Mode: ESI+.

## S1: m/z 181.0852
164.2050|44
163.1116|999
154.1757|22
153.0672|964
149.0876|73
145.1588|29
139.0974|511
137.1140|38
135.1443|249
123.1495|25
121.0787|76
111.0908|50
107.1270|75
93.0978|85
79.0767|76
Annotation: Ion formula probably C10H13O3+. A better scan would help confirm this. Some main peaks are unassigned, so the spectrum may be mixed. It comes off at 11.2 min.

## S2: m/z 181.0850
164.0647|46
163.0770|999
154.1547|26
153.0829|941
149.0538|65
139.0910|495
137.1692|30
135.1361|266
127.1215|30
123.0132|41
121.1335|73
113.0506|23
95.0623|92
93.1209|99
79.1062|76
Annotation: Ion formula probably C10H13O3+. A better scan would help confirm this. Some main peaks are unassigned, so the spectrum may be mixed. It comes off at 11.2 min.

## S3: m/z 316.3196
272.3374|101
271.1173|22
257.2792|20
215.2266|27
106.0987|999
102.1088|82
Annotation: Ion formula probably C19H42NO2+. A better scan would help confirm this. Some main peaks are unassigned, so the spectrum may be mixed. It comes off at 11.2 min.

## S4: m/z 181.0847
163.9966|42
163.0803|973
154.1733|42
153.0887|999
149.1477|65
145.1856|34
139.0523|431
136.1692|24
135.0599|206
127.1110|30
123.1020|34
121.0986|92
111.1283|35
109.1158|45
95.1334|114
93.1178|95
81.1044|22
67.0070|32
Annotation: Ion formula probably C10H13O3+. A better scan would help confirm this. Some main peaks are unassigned, so the spectrum may be mixed. It comes off at 11.2 min.

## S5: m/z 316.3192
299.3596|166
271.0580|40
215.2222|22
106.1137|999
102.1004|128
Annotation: Ion formula probably C19H42NO2+. A better scan would help confirm this. Some main peaks are unassigned, so the spectrum may be mixed. It comes off at 11.2 min.

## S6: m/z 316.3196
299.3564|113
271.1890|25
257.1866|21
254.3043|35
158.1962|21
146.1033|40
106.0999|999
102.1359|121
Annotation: Ion formula probably C19H42NO2+. A better scan would help confirm this. Some main peaks are unassigned, so the spectrum may be mixed. It comes off at 11.2 min.

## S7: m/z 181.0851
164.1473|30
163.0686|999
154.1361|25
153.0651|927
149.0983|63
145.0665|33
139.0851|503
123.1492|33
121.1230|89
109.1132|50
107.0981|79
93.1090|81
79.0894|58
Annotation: Ion formula probably C10H13O3+. A better scan would help confirm this. Some main peaks are unassigned, so the spectrum may be mixed. It comes off at 11.2 min.

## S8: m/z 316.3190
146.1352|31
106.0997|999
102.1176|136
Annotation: Ion formula probably C19H42NO2+. A better scan would help confirm this. Some main peaks are unassigned, so the spectrum may be mixed. It comes off at 11.2 min.

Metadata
Source: Homo sapiens
Acquired on: LTQ Orbitrap Velos (Thermo Scientific)
Material: maternal plasma
Title: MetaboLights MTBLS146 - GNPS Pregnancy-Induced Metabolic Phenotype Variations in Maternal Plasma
